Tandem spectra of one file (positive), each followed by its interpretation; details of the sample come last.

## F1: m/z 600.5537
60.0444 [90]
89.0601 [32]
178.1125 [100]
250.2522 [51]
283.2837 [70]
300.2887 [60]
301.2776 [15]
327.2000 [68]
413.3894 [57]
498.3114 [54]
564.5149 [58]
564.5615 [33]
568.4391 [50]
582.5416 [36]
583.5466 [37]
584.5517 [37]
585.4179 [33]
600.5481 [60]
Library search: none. Formula: undetermined. Precursor loses H2O to 582.5416. Small ions: 89.0601 C4H9O2+, 60.0444 C2H6NO+. Possible markers: 89.0601 (polyethylene glycol unit). Eluted at 616 s.

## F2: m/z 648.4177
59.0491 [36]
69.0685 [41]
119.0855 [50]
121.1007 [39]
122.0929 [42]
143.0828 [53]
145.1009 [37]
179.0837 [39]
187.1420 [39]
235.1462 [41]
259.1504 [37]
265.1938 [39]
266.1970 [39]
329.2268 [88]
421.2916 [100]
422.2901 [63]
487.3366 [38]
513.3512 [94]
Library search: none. Formula: undetermined. Small ions: 145.1009 C11H13+, 121.1007 C9H13+, 119.0855 C9H11+, 59.0491 C3H7O+. Eluted at 617 s.

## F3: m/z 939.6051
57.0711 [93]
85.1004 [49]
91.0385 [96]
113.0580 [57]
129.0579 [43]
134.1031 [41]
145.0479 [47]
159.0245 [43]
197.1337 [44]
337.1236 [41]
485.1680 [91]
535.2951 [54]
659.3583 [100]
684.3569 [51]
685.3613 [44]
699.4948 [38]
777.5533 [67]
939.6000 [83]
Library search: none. Formula: undetermined. Precursor loses C6H10O5 to 777.5533. Small ions: 91.0385 C3H7O3+, 85.1004 C6H13+. Eluted at 619 s.

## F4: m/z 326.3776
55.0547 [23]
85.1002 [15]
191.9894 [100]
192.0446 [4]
Tentative composition C22H48N+. Much of the strong signal is not assigned to this ion. Eluted at 620 s.

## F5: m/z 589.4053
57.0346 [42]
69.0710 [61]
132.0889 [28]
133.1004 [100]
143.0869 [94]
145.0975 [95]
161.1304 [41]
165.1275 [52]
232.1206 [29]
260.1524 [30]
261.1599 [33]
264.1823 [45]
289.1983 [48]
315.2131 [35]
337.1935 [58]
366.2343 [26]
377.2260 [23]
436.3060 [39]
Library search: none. Formula: undetermined. Small ions: 165.1275 C11H17O+, 133.1004 C10H13+. Eluted at 632 s.

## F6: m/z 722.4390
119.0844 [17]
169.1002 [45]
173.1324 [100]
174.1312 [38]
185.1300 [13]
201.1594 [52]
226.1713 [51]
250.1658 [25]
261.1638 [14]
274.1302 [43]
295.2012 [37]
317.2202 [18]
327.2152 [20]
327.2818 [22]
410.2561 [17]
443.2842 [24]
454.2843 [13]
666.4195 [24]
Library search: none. Formula: undetermined. Small ions: 173.1324 C13H17+, 169.1002 C13H13+, 119.0844 C9H11+. Eluted at 632 s.

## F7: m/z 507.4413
55.0533 [30] = C4H7+
57.0693 [100] = C4H9+
67.0541 [31] = C5H7+
68.0582 [25]
69.0708 [46]
71.0857 [69] = C5H11+
75.0433 [29] = C3H7O2+
81.0698 [31] = C6H9+
83.0864 [28]
84.0907 [28]
95.0840 [35]
97.1009 [34] = C7H13+
109.0997 [28]
135.1166 [41] = C10H15+
139.0751 [37] = C8H11O2+
202.1278 [22]
215.1779 [22] = C16H23+
363.3231 [24] = C24H43O2+
Tentative composition C32H59O4+. Eluted at 634 s.

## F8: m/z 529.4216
97.1018 [5] = C7H13+
123.1165 [5] = C9H15+
151.0960 [18] = C6H15O4+
257.2246 [6]
294.2254 [4]
309.1882 [8]
469.2491 [12]
529.4233 [100] = C32H58NaO4+ precursor
C32H58NaO4+; most likely C32H58O4 as [M+Na]+. No structure assigned. Another ion of the same compound would help confirm this. Eluted at 635 s.

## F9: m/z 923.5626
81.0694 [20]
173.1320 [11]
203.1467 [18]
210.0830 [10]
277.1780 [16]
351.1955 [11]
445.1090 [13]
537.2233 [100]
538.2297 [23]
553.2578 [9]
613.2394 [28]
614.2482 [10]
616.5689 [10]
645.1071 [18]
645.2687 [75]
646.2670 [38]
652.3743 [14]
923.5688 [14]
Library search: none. Formula: undetermined. Small ions: 173.1320 C13H17+, 81.0694 C6H9+. Eluted at 636 s.

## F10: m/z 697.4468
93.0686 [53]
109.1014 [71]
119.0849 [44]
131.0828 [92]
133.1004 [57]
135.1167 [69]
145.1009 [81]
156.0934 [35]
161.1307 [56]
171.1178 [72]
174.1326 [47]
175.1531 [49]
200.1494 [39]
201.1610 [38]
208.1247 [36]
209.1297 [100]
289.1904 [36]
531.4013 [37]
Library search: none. Formula: undetermined. Small ions: 145.1009 C11H13+, 135.1167 C10H15+, 133.1004 C10H13+, 119.0849 C9H11+, 109.1014 C8H13+. Eluted at 646 s.

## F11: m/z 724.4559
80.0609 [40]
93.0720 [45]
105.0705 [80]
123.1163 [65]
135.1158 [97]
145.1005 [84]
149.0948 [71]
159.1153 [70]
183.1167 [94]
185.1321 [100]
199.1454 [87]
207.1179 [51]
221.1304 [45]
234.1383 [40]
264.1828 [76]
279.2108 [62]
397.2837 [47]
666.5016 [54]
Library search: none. Formula: undetermined. Small ions: 145.1005 C11H13+, 135.1158 C10H15+, 123.1163 C9H15+, 105.0705 C8H9+. Eluted at 646 s.

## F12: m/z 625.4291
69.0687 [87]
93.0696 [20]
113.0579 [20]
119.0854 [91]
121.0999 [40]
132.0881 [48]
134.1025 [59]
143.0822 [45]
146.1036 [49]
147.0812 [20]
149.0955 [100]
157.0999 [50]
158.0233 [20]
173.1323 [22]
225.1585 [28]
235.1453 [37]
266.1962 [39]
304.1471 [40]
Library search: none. Formula: undetermined. Small ions: 173.1323 C13H17+, 157.0999 C12H13+, 121.0999 C9H13+, 119.0854 C9H11+, 93.0696 C7H9+, 69.0687 C5H9+. Eluted at 647 s.

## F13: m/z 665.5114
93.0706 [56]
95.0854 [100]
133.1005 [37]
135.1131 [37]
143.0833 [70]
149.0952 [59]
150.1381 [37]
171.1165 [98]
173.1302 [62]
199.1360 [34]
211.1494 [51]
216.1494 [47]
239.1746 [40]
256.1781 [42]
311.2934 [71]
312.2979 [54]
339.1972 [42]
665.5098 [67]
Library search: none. Formula: undetermined. Small ions: 171.1165 C13H15+, 133.1005 C10H13+, 95.0854 C7H11+. Eluted at 647 s.

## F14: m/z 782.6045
82.0664 [7]
86.0959 [3]
99.1174 [22] = C7H15+
105.0705 [20] = C8H9+
124.1202 [11]
184.0735 [100] = C5H15NO4P+
185.0765 [22]
288.1836 [13]
297.2017 [4]
311.2376 [4]
345.1808 [5] = C17H30O5P+
485.3218 [12]
528.3059 [9] = C27H47NO7P+
537.2482 [7]
577.5166 [10] = C37H69O4+
687.4938 [4]
736.5505 [13]
782.6087 [33] = C45H85NO7P+ precursor
Tentative composition C45H85NO7P+. Eluted at 653 s.

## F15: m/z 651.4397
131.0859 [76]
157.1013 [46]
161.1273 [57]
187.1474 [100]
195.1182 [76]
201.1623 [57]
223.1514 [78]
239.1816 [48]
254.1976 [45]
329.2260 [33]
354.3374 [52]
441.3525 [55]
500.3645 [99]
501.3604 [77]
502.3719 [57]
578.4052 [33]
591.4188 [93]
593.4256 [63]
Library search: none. Formula: undetermined. Precursor loses C2H4O2 to 591.4188. Small ions: 157.1013 C12H13+, 131.0859 C10H11+. Eluted at 657 s.

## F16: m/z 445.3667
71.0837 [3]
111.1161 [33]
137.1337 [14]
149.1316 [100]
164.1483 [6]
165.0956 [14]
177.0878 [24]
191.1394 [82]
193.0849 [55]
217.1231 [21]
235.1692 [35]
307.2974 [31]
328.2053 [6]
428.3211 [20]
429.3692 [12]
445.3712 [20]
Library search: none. Formula: undetermined. Small ions: 149.1316 C11H17+, 111.1161 C8H15+. Eluted at 659 s.

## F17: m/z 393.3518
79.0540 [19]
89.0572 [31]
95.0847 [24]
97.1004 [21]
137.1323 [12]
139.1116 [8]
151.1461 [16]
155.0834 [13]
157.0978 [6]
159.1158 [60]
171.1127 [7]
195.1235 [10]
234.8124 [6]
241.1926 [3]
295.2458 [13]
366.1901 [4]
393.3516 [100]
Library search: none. Formula: undetermined. Small ions: 159.1158 C12H15+, 139.1116 C9H15O+, 137.1323 C10H17+, 97.1004 C7H13+, 95.0847 C7H11+, 79.0540 C6H7+. Eluted at 663 s.

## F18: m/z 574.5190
57.0699 [100] = C4H9+
60.0449 [57] = C2H6NO+
67.0547 [92] = C5H7+
71.0857 [93] = C5H11+
111.1154 [35]
133.1002 [29] = C10H13+
159.1154 [28] = C12H15+
169.1233 [32]
175.1490 [33]
246.2248 [14]
257.2245 [39] = C19H29+
258.2333 [18] = C19H30+•
300.2839 [64]
337.2764 [70]
396.3548 [15]
445.1695 [25]
538.4926 [21]
556.4999 [63]
Tentative composition C37H68NO3+. A better scan would help confirm this. Eluted at 666 s.

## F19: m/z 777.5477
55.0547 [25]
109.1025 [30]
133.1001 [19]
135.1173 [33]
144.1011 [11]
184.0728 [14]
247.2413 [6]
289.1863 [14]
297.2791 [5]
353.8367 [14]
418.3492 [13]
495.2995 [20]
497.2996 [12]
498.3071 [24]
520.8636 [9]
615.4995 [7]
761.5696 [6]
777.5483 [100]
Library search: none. Formula: undetermined. Small ions: 135.1173 C10H15+, 133.1001 C10H13+, 55.0547 C4H7+. Eluted at 668 s.

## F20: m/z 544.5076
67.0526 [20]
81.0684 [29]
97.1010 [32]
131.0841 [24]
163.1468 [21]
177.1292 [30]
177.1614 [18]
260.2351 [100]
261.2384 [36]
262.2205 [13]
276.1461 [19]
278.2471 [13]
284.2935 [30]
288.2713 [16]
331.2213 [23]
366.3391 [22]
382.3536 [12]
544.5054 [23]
Tentative composition C36H66NO2+. Eluted at 676 s.

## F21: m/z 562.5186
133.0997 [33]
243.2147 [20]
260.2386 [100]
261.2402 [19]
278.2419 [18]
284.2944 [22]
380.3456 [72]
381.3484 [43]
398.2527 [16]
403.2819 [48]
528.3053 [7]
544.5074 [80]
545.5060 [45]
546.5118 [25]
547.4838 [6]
Composition C36H68NO3+; not identified further. Eluted at 676 s.

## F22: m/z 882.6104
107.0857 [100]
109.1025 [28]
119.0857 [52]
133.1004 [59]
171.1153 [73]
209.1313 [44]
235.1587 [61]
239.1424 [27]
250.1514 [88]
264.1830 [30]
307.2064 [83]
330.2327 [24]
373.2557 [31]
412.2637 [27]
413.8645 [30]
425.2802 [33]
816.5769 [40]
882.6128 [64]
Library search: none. Formula: undetermined. Small ions: 133.1004 C10H13+, 119.0857 C9H11+, 107.0857 C8H11+. Eluted at 684 s.

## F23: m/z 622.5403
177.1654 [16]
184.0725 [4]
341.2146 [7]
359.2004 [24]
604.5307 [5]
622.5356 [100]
Tentative composition C38H72NO5+. Eluted at 688 s.

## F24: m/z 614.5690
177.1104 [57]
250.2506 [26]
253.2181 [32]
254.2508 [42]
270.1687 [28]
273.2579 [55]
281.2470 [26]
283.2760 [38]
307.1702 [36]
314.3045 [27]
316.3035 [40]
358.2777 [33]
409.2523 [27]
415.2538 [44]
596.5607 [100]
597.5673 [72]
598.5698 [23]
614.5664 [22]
A weak lead: Cer 37:0;O4, C37H75NO5, [M+H]+. Eluted at 727 s.

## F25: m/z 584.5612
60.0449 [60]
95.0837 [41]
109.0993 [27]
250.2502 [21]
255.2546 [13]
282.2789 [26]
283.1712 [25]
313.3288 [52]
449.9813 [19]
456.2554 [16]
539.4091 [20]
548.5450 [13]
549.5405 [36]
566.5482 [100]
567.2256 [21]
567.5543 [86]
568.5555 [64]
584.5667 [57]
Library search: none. Formula: undetermined. Precursor loses H2O to 566.5482. Small ions: 60.0449 C2H6NO+. Eluted at 731 s.

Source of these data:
Organism: Tunicata
MS platform: 6545 Q-TOF LC/MS
Preparation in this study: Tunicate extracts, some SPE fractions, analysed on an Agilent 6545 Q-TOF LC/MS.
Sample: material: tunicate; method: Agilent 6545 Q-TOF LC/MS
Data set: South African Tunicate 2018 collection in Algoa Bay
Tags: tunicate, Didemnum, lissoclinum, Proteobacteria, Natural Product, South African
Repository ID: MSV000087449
